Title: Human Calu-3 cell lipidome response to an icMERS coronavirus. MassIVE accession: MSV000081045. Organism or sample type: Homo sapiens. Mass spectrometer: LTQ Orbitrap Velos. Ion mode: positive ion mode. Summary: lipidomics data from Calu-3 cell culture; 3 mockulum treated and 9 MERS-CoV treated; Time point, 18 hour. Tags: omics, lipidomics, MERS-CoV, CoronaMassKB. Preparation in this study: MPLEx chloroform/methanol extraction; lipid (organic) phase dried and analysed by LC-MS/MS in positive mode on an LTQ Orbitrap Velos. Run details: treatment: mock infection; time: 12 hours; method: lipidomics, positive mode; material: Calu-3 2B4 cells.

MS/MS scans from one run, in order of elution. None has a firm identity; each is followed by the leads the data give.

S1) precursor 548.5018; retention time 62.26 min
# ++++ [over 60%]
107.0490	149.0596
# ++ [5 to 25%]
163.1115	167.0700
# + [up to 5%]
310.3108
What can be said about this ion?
Likely Irganox 1076, CCCCCCCCCCCCCCCCCCOC(=O)CCc1cc(C(C)(C)C)c(O)c(C(C)(C)C)c1 or a close isomer (C35H62O3, [M+NH4]+). Class: Fatty Acyls. (p = 0.80).
Chance of each structure for C35H62O3 [M+NH4]+: Irganox 1076, CCCCCCCCCCCCCCCCCCOC(=O)CCc1cc(C(C)(C)C)c(O)c(C(C)(C)C)c1: 0.80; none of these: 0.20

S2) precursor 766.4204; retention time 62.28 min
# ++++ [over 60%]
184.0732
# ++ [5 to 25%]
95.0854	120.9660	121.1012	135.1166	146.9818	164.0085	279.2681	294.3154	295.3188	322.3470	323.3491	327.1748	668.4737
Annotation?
By mass alone: 135.1166 C10H15+, 121.1012 C9H13+, 95.0854 C7H11+.

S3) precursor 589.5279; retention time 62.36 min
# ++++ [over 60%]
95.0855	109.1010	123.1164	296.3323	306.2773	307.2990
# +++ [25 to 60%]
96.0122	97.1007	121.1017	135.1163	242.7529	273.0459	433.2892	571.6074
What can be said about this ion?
Best ion formula, uncertain: C37H69N2O3+. Another ion of the same compound would help confirm this. (p = 0.59)

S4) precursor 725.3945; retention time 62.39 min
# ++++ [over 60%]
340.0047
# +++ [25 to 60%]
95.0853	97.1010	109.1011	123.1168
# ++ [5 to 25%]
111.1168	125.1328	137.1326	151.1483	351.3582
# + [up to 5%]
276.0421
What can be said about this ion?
By mass alone: 109.1011 C8H13+, 97.1010 C7H13+, 95.0853 C7H11+.

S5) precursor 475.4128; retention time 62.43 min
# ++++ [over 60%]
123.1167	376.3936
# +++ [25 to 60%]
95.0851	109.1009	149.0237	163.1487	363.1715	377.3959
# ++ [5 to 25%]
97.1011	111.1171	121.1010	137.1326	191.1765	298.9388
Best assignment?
Best ion formula, uncertain: C31H55O3+. A better scan would help confirm this.

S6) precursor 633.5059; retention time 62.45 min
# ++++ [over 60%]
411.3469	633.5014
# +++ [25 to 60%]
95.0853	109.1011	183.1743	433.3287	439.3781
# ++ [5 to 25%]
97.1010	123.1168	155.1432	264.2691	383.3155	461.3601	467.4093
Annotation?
By mass alone: 155.1432 C10H19O+, 109.1011 C8H13+, 95.0853 C7H11+.

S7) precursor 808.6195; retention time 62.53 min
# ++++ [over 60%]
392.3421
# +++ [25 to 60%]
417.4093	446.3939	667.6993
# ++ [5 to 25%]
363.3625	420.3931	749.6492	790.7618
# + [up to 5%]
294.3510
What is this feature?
Ion formula C47H87NO7P+; adduct and structure open. Class: Glycerophospholipids. A better scan would help confirm this. (p = 0.96)

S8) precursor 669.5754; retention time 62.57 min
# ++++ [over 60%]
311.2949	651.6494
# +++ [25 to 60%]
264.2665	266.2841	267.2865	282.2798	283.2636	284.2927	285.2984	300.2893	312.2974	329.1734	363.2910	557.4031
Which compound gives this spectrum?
No annotation.

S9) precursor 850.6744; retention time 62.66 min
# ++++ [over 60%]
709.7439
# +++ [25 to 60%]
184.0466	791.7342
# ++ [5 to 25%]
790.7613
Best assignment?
Best ion formula, uncertain: C48H93NNaO9+. Another ion of the same compound would help confirm this.

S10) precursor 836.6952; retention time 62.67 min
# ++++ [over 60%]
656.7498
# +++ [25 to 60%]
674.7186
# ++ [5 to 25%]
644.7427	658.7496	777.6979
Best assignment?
Ion formula C50H94NO8+; adduct and structure open. A better scan would help confirm this. Much of the strong signal is not assigned to this ion.

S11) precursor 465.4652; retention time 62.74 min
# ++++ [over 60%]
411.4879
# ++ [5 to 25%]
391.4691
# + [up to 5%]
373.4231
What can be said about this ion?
Best ion formula, uncertain: C31H61O2+. Another ion of the same compound would help confirm this. Much of the strong signal is not assigned to this ion.

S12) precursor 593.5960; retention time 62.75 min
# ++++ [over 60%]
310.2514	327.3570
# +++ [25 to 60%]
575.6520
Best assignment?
Best ion formula, uncertain: C38H77N2O2+. A better scan would help confirm this. Much of the strong signal is not assigned to this ion.

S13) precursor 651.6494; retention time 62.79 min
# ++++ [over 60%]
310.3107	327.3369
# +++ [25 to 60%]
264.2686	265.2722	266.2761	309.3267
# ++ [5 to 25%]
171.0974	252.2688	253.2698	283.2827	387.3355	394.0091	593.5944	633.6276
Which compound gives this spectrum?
Likely inorganic or metal-containing ion. A better scan would help confirm this. (p = 0.78)

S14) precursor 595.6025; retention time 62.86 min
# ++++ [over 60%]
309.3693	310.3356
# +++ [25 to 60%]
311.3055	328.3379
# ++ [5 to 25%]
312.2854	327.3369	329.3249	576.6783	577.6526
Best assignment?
Best ion formula, uncertain: C38H77N2O2+. What was isolated is the M+2 isotope of that ion. (p = 0.61)

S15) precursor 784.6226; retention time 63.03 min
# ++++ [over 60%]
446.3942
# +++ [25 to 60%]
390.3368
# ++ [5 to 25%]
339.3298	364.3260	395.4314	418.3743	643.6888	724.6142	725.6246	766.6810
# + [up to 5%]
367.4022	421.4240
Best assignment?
Ion formula C45H87NO7P+; adduct and structure open. A better scan would help confirm this.

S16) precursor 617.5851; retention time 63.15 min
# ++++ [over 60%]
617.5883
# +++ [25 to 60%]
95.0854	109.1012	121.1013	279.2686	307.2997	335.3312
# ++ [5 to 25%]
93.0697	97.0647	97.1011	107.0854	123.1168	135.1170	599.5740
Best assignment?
Best ion formula, uncertain: C41H77O3+. A better scan would help confirm this. (p = 0.76)

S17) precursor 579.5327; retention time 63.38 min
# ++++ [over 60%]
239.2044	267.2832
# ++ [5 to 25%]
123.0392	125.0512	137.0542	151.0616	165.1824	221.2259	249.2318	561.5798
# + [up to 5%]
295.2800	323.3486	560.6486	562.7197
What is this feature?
Ion formula C37H71O4+; adduct and structure open. A better scan would help confirm this.

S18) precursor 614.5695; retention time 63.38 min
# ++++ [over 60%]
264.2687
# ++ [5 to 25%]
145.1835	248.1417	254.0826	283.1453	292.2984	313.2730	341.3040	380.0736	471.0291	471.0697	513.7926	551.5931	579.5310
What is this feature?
Ion formula C37H76NO5+; adduct and structure open. A better scan would help confirm this. (p = 0.97)

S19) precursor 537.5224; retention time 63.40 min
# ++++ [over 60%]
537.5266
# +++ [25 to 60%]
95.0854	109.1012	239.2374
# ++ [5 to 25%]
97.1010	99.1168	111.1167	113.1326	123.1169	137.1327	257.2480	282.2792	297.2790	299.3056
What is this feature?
Best ion formula, uncertain: C35H69O3+. Another ion of the same compound would help confirm this. (p = 0.67)

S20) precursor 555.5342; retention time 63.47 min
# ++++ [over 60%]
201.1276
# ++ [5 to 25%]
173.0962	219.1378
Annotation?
Best ion formula, uncertain: C35H71O4+. A better scan would help confirm this.

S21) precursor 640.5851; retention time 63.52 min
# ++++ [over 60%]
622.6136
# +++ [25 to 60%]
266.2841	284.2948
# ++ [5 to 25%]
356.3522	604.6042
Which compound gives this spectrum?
Ion formula C39H78NO5+; adduct and structure open. Much of the strong signal is not assigned to this ion.

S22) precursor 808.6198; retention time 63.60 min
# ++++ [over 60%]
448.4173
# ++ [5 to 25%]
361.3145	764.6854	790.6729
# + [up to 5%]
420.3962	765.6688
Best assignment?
Ion formula C47H87NO7P+; adduct and structure open. Class: Glycerophospholipids. A better scan would help confirm this. (p = 0.97)

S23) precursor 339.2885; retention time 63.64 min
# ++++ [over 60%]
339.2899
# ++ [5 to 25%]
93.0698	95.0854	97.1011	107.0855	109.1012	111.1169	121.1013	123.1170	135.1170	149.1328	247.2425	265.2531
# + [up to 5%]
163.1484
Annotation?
C21H39O3+; most likely C21H40O4 as [M+H-H2O]+. No structure assigned. (p = 0.84)

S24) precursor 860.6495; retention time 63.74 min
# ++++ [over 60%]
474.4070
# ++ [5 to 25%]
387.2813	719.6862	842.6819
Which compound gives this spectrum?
Ion formula C51H91NO7P+; adduct and structure open. A better scan would help confirm this. (p = 0.91)

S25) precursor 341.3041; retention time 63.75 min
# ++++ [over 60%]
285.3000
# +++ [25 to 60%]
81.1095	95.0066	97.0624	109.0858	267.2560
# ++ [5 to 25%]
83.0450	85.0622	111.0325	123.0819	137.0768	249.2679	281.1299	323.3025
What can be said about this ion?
Ion formula C21H41O3+; adduct and structure open. A better scan would help confirm this. Much of the strong signal is not assigned to this ion.

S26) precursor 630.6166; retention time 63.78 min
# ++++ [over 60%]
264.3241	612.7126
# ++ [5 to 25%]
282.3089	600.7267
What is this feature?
Ion formula C42H80NO2+; adduct and structure open. A better scan would help confirm this. Much of the strong signal is not assigned to this ion.

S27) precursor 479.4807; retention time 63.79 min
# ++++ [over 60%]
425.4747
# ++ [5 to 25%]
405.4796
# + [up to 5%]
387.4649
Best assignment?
Best ion formula, uncertain: C32H63O2+. A better scan would help confirm this.

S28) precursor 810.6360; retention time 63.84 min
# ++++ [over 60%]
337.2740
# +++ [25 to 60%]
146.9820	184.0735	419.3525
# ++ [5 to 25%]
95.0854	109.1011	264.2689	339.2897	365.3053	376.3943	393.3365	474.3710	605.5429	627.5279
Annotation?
Fragment formulas: 419.3525 C27H47O3+, 337.2740 C21H37O3+, 264.2689 C18H34N+, 184.0735 C5H15NO4P+. Best ion formula, uncertain: C47H89NO7P+. (p = 0.59)

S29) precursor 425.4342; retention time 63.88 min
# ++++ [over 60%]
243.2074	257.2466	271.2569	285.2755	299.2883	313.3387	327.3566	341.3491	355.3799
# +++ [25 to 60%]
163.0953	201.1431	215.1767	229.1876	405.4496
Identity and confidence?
Best ion formula, uncertain: C28H57O2+. Much of the strong signal is not assigned to this ion.
